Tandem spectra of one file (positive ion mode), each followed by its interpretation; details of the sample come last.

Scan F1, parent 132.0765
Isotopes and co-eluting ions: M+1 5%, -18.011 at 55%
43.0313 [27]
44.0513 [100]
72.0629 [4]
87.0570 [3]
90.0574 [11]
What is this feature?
Composition C4H10N3O2+; not identified further. Another ion of the same compound would help confirm this. Much of the strong signal is not assigned to this ion. Retention 455 s.

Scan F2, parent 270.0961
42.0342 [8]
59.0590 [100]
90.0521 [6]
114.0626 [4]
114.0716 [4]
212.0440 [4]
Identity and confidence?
Small ions: 59.0590 C2H7N2+, 42.0342 C2H4N+. Retention 454 s.

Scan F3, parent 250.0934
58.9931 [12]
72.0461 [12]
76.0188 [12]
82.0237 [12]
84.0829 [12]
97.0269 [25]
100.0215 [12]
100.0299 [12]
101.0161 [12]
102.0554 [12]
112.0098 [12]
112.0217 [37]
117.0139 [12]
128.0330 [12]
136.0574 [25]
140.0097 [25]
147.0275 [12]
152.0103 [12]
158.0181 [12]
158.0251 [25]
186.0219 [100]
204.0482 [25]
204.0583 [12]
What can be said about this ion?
Composition C10H12N5O3+; not identified further. May be an in-source fragment. Much of the strong signal is not assigned to this ion. The spectrum may be mixed. Retention 460 s.

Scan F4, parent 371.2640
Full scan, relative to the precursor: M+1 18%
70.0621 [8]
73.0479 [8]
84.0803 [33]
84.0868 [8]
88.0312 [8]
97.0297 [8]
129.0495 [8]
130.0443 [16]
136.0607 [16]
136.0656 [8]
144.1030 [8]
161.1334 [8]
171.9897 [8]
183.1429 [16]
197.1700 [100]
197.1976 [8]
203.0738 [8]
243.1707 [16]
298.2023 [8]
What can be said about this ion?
Small ions: 144.1030 C7H14NO2+, 84.0803 C5H10N+. Commonly read as 84.0803 (lysine or pipecolate immonium), though other structures fit. Retention 457 s.

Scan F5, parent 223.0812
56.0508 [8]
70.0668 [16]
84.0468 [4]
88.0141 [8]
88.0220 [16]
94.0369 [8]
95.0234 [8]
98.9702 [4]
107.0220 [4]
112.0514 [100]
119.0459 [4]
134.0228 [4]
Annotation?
Small ions: 56.0508 C3H6N+. Tentative formulas, best first: C9H11N4O3+ 0.13. Retention 457 s.

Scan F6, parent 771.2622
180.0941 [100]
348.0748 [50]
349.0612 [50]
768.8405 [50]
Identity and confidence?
Tentative composition C28H48N2NaO21+. Another ion of the same compound would help confirm this. Confidence 0.73. Retention 456 s.

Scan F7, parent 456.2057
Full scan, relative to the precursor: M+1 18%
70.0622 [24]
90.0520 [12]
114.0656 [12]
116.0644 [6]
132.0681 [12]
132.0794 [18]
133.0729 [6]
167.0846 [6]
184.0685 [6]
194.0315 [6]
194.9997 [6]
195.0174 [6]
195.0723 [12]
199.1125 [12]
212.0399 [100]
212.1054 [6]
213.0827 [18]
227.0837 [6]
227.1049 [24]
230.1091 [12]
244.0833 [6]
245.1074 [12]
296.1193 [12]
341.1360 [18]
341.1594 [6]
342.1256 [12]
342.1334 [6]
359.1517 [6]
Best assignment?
Not annotated. Retention 456 s.

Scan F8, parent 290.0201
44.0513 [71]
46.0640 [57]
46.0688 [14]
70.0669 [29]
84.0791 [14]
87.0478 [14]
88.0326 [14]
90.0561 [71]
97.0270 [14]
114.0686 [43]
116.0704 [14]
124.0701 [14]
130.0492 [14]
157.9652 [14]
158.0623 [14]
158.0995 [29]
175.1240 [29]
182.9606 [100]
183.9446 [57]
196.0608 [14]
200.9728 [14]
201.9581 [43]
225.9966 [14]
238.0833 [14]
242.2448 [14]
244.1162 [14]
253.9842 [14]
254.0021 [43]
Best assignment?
Small ions: 90.0561 C3H8NO2+, 46.0640 C2H8N+. Retention 456 s.

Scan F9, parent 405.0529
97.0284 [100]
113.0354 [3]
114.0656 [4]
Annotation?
Tentative formulas, best first: C13H17N4O7S2+ 0.14. Retention 454 s.

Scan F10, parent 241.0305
55.0162 [8]
69.0741 [8]
74.0047 [23] = C2H4NS+
74.0216 [78]
76.0189 [16]
84.0804 [8] = C5H10N+
92.0176 [8] = C2H6NOS+
98.9689 [8]
112.0471 [8]
120.0123 [100] = C3H6NO2S+
122.0219 [16]
122.0328 [8]
151.9775 [8]
Identity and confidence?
Likely Cystine, NC(CSSCC(N)C(=O)O)C(=O)O (C6H12N2O4S2, [M+H]+). Confidence 0.81. Retention 461 s.
Chance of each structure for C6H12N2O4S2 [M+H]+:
- 0.81 Cystine, NC(CSSCC(N)C(=O)O)C(=O)O
- 0.19 not listed

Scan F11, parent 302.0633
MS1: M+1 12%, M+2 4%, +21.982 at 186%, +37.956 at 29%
53.0424 [3]
70.0621 [3]
80.0466 [5]
81.0315 [10]
84.0455 [21] = C4H6NO+
85.0314 [3]
96.0411 [5]
97.0255 [3]
98.0608 [15] = C5H8NO+
98.9870 [5]
108.0435 [30] = C6H6NO+
109.0287 [11] = C6H5O2+
122.0622 [3]
122.9752 [3]
122.9861 [3]
124.0434 [6]
126.0548 [100] = C6H8NO2+
127.0396 [3]
138.0579 [33]
140.0796 [3]
140.9958 [5] = C2H6O5P+
144.0642 [8] = C6H10NO3+
150.0571 [16]
168.0631 [32]
178.0331 [3]
188.0109 [3]
206.0201 [47] = C6H9NO5P+ (loss of C2H8O4)
248.0265 [4]
What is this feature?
Likely N-Acetyl-D-Glucosamine 6-Phosphate, CC(=O)NC1C(O)OC(COP(=O)(O)O)C(O)C1O (C8H16NO9P, [M+H]+). Confidence 0.71. Retention 460 s.
Chance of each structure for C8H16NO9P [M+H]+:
- 0.71 N-Acetyl-D-Glucosamine 6-Phosphate, CC(=O)NC1C(O)OC(COP(=O)(O)O)C(O)C1O
- 0.03 CC(=O)NC(C=O)C(O)C(O)C(O)COP(=O)(O)O
- 0.26 not listed

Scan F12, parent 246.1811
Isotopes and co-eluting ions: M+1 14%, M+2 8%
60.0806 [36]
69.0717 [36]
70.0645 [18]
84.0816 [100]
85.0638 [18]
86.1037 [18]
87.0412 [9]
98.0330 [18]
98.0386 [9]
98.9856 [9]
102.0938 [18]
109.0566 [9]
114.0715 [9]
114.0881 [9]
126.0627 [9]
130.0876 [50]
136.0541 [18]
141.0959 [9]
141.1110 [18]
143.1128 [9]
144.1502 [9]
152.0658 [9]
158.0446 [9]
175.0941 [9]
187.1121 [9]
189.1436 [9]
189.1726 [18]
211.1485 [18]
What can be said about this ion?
Tentative composition C11H24N3O3+. Retention 457 s.

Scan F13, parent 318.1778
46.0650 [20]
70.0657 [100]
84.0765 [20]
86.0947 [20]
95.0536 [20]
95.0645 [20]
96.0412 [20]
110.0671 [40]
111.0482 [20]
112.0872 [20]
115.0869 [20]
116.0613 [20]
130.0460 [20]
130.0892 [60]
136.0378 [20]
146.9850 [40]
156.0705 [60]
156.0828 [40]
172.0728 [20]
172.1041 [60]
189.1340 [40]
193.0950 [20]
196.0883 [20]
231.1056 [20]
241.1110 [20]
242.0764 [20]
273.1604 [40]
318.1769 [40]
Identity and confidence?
Mass differences fit C5H7NO3 to 189.1340. Small ions: 115.0869 C5H11N2O+, 70.0657 C4H8N+, 46.0650 C2H8N+. Commonly read as 70.0657 (proline immonium), though other structures fit. Retention 459 s.

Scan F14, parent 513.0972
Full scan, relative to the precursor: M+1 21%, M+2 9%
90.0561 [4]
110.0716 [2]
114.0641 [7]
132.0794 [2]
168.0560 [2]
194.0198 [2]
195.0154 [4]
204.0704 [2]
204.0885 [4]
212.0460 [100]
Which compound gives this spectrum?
Tentative formulas, best first: C17H23N4NaO11P+ 0.09. Retention 455 s.

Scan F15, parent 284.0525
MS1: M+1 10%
60.0415 [3]
80.0504 [6] = C5H6N+
81.0366 [19]
84.0443 [22] = C4H6NO+
85.0262 [3]
94.0711 [3]
96.0453 [9] = C5H6NO+
98.0595 [36] = C5H8NO+
98.9856 [6]
100.0173 [6]
108.0450 [46] = C6H6NO+
109.0244 [15]
110.0716 [6]
122.0560 [9]
122.9753 [3]
124.0403 [6] = C6H6NO2+
124.9937 [3]
126.0533 [100] = C6H8NO2+
127.0317 [3]
138.0480 [15]
140.9892 [6]
144.0625 [6]
146.0257 [6]
150.0503 [9]
150.9778 [3]
168.0650 [12]
206.0202 [42] = C6H9NO5P+ (loss of C2H6O3)
248.0200 [6]
Best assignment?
Tentative composition C8H15NO8P+. Confidence 0.82. Retention 458 s.
Chance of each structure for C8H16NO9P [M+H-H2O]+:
- 0.30 N-Acetyl-D-Glucosamine 6-Phosphate, CC(=O)NC1C(O)OC(COP(=O)(O)O)C(O)C1O
- 0.70 not listed

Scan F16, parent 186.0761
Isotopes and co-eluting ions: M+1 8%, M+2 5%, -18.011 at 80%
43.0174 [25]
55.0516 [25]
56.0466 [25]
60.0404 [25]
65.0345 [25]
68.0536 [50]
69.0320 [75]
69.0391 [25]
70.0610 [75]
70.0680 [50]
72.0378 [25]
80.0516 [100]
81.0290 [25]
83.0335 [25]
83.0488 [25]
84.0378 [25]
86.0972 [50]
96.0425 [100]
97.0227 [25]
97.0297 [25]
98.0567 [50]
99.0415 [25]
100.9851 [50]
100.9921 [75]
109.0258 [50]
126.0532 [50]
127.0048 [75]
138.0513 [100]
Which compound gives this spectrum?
Composition C8H12NO4+; not identified further. Much of the strong signal is not assigned to this ion. Retention 460 s.

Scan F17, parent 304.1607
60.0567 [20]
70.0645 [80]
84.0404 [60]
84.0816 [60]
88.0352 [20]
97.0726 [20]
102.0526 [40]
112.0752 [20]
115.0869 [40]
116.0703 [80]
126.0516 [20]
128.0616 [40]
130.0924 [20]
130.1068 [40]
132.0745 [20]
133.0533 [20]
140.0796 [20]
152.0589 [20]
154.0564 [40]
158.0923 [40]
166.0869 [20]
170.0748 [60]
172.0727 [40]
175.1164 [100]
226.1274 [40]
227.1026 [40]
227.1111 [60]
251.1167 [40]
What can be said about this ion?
Small ions: 116.0703 C5H10NO2+, 115.0869 C5H11N2O+, 84.0816 C5H10N+, 70.0645 C4H8N+. Commonly read as 84.0816 (lysine or pipecolate immonium), 70.0645 (proline immonium), though other structures fit. Retention 460 s.

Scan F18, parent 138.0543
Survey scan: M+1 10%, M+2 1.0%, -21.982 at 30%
41.0371 [50] = C3H5+ (loss of C4H3NO2)
42.0324 [50] = C2H4N+ (loss of C5H4O2)
68.0490 [50] = C4H6N+ (loss of C3H2O2)
78.0340 [50] = C5H4N+ (loss of C2H4O2)
96.0439 [100] = C5H6NO+ (loss of C2H2O)
Identity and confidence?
Composition C7H8NO2+; not identified further. A better scan would help confirm this. Confidence 0.98. Retention 458 s.

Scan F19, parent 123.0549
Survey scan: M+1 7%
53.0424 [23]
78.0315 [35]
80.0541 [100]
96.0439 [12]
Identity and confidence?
Composition C6H7N2O+; not identified further. A better scan would help confirm this. Much of the strong signal is not assigned to this ion. Retention 459 s.

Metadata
Organism or sample type: Homo sapiens
Mass spectrometer: ABI Sciex 6600 TripleTOF
Study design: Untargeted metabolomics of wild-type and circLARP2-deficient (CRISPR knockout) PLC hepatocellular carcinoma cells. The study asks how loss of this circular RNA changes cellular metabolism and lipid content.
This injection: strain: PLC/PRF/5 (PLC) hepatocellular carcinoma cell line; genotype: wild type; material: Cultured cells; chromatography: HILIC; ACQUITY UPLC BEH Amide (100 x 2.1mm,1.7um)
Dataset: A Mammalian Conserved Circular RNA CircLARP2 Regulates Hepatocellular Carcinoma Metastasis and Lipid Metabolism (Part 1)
